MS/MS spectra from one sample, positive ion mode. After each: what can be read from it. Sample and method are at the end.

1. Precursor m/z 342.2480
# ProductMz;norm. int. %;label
59.049;44.2;C3H7O+
75.910;18.0;
85.029;17.4;C4H5O2+
87.044;100.0;C4H7O2+
89.060;40.2;C4H9O2+
93.888;17.0;
131.071;24.8;C6H11O3+
133.086;41.9;C6H13O3+
207.215;19.6;
337.171;18.7;
ID: Tentative composition C15H36NO7+. This ion alone may not settle the call. The spectrum may be mixed. Elutes at 0.9 min. CE 50.

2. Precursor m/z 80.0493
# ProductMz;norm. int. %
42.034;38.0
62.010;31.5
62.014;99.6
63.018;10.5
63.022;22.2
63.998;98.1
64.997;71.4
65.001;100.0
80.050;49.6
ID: Tentative composition C5H6N+. Possibly formed in the source. Elutes at 1.5 min. CE 50.

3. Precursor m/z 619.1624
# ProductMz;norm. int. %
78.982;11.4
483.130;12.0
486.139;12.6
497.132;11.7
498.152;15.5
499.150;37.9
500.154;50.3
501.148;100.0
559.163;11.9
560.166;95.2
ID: Formula candidates: C35H30F2KN2O2S+ (score 0.13, explains 100%). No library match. The spectrum may be mixed. Elutes at 4.0 min. CE 50.

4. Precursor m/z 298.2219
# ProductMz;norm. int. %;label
59.049;17.8;C3H7O+
87.044;100.0;C4H7O2+
89.060;29.2;C4H9O2+
123.109;8.4;
241.055;8.5;
ID: Tentative composition C13H32NO6+. The spectrum may be mixed. Elutes at 0.9 min. CE 50.

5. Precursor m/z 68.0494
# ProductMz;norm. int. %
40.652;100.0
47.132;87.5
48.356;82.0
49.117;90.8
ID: Ion formula C4H6N+; adduct and structure open. Possibly formed in the source. Much of the strong signal is not assigned to this ion. Elutes at 0.1 min. CE 50.

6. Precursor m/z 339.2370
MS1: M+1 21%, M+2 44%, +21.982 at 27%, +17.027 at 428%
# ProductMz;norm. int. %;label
59.049;100.0;C3H7O+
89.059;94.0;C4H9O2+
171.937;47.3;
223.155;49.6;
ID: Tentative composition C16H35O7+. Elutes at 0.9 min. CE 50.
Candidates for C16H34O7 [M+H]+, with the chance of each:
  COCCOCCOCCOCCOCCOCCOC(C)C 28%
  COCC(O)COC(C)COC(C)COC(C)COC(C)CO 7%
  CC(O)COC(C)COC(C)COC(CO)CC(O)CCCO 4%
  not listed 61%

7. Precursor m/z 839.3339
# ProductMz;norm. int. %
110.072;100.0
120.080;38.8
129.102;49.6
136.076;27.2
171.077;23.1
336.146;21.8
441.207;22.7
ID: By mass alone: 136.076 C8H10NO+, 129.102 C6H13N2O+, 120.080 C8H10N+, 110.072 C5H8N3+. Commonly read as 136.076 (tyrosine immonium), 120.080 (phenylalanine immonium), 110.072 (histidine immonium), though other structures fit. No confident formula. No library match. Elutes at 15.1 min. CE 50.

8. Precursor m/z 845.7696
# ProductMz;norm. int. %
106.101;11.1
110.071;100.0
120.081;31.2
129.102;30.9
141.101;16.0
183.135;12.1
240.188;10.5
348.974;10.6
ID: By mass alone: 129.102 C6H13N2O+, 120.081 C8H10N+, 110.071 C5H8N3+. Commonly read as 120.081 (phenylalanine immonium), 110.071 (histidine immonium), though other structures fit. No confident formula. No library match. Elutes at 14.5 min. CE 50.

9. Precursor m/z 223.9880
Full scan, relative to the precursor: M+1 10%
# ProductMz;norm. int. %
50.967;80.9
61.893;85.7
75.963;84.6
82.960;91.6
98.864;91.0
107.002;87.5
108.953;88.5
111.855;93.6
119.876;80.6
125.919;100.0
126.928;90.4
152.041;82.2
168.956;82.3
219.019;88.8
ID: Reads as inorganic or metal-containing ion. Elutes at 1.0 min. CE 50.

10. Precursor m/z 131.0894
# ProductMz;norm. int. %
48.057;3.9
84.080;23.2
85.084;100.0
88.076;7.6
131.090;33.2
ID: Ion formula C6H12NO2+; adduct and structure open. What was isolated is the M+1 isotope of that ion. The spectrum may be mixed. Elutes at 13.4 min. CE 50.

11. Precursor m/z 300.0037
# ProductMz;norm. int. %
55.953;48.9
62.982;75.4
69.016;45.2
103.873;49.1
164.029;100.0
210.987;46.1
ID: Reads as inorganic or metal-containing ion. The spectrum may be mixed. Elutes at 9.3 min. CE 50.

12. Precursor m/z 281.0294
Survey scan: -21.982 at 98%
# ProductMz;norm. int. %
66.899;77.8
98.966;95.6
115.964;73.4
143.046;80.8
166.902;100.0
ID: Reads as inorganic or metal-containing ion. Elutes at 5.7 min. CE 50.

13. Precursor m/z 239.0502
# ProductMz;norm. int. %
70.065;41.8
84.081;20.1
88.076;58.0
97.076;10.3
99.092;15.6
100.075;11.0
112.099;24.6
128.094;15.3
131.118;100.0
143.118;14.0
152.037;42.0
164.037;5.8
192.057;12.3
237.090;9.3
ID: By mass alone: 70.065 C4H8N+. Commonly read as 70.065 (proline immonium), though other structures fit. No confident formula. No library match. The spectrum may be mixed. Elutes at 9.8 min. CE 50.

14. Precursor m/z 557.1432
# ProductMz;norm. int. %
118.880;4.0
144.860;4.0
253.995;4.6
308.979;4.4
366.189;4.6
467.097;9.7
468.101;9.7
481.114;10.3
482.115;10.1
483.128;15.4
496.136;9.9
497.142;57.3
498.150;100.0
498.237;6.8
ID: No confident formula. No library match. Elutes at 1.6 min. CE 50.

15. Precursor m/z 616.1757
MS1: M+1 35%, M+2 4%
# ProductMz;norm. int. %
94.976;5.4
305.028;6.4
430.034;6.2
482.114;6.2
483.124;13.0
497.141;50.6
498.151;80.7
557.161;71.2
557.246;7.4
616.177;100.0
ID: Formula candidates: C24H36NNaO14P+ (score 0.25, explains 93%). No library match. Elutes at 11.6 min. CE 50.

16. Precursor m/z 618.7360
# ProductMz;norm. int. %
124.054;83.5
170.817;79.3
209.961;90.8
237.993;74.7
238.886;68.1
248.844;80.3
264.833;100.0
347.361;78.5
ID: Reads as inorganic or metal-containing ion. Elutes at 9.8 min. CE 50.

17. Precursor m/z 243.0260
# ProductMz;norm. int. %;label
69.033;68.1;C4H5O+ (loss of C2H7O7P)
98.984;100.0;H4O4P+ (loss of C6H8O4)
109.028;79.9;C6H5O2+ (loss of H7O6P)
198.122;65.6;
ID: Ion formula C6H12O8P+; adduct and structure open. Elutes at 13.6 min. CE 50.
Candidates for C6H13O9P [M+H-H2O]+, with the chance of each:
  Glucose 6-phosphate, O=P(O)(O)OCC1OC(O)C(O)C(O)C1O 30%
  not listed 70%

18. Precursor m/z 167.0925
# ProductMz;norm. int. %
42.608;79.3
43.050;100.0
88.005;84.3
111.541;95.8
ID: Ion formula C7H11N4O+; adduct and structure open. This scan alone may not settle the call. Elutes at 0.1 min. CE 50.

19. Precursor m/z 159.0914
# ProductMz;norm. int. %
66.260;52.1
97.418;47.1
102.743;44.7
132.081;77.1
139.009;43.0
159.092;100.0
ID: Ion formula C10H11N2+; adduct and structure open. This scan alone may not settle the call. Much of the strong signal is not assigned to this ion. Elutes at 6.0 min. CE 50.

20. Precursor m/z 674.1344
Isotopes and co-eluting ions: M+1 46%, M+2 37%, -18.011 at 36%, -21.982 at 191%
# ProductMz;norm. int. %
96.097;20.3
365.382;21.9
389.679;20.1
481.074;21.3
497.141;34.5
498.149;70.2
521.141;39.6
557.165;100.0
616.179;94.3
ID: Formula candidates: C37H30ClNNaO6S+ (score 0.15, explains 77%). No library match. Elutes at 3.0 min. CE 50.

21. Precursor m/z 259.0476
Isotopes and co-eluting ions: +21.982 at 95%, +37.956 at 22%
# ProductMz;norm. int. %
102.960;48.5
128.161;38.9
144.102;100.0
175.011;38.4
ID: Ion formula C11H12KN2O3+; adduct and structure open. This ion alone may not settle the call. Much of the strong signal is not assigned to this ion. Elutes at 5.6 min. CE 50.

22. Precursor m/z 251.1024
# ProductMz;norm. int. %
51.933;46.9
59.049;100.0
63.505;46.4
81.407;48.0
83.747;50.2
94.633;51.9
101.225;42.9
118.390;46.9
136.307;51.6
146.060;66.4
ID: Tentative composition C12H15N2O4+. Much of the strong signal is not assigned to this ion. The spectrum may be mixed. Elutes at 2.3 min. CE 50.

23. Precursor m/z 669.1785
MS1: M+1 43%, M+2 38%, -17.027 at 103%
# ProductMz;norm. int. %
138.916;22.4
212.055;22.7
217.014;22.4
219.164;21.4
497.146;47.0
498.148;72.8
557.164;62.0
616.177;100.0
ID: No confident formula. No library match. Elutes at 2.9 min. CE 50.

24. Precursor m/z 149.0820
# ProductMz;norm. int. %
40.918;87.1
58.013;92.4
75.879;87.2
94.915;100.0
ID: Tentative composition C7H9N4+. This ion alone may not settle the call. Much of the strong signal is not assigned to this ion. Elutes at 0.1 min. CE 50.

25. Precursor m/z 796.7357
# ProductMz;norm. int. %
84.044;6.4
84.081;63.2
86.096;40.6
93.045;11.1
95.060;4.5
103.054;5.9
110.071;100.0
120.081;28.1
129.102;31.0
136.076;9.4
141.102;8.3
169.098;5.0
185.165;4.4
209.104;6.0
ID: By mass alone: 141.102 C7H13N2O+, 136.076 C8H10NO+, 129.102 C6H13N2O+, 120.081 C8H10N+, 110.071 C5H8N3+, 103.054 C8H7+, 93.045 C5H5N2+, 86.096 C5H12N+, 84.081 C5H10N+, 84.044 C4H6NO+. Commonly read as 120.081 (phenylalanine immonium), 110.071 (histidine immonium), 86.096 (leucine or isoleucine immonium), though other structures fit. No confident formula. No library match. The spectrum may be mixed. Elutes at 14.9 min. CE 50.

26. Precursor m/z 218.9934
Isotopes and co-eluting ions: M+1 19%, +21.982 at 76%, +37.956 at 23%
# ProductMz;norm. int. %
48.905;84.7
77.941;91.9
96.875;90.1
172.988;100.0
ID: Reads as inorganic or metal-containing ion. Elutes at 7.1 min. CE 50.

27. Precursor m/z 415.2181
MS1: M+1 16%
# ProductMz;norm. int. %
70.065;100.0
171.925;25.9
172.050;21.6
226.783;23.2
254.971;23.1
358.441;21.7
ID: By mass alone: 70.065 C4H8N+. Commonly read as 70.065 (proline immonium), though other structures fit. Formula candidates: C18H31N4O7+ (score 0.13, explains 43%). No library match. Elutes at 7.5 min. CE 50.

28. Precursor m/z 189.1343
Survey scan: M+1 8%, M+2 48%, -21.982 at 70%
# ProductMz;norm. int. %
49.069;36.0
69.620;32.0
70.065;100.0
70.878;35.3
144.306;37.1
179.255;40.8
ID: Ion formula C7H17N4O2+; adduct and structure open. Much of the strong signal is not assigned to this ion. Elutes at 11.8 min. CE 50.

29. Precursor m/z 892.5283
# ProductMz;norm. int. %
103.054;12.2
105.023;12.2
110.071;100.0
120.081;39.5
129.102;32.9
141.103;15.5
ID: By mass alone: 129.102 C6H13N2O+, 120.081 C8H10N+, 110.071 C5H8N3+, 103.054 C8H7+. Commonly read as 120.081 (phenylalanine immonium), 110.071 (histidine immonium), though other structures fit. No confident formula. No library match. Elutes at 13.8 min. CE 50.

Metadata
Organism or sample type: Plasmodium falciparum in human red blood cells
Mass spectrometer: Thermo Orbitrap Exploris 240
This injection: time: 12 h; treatment: vehicle (DMSO); health: infected; strain: PfD7-GFP; material: red blood cells; chromatography: HILIC; Atlantis Premier BEH Z-HILIC (100 x 2.1mm, 1.7um)
Dataset: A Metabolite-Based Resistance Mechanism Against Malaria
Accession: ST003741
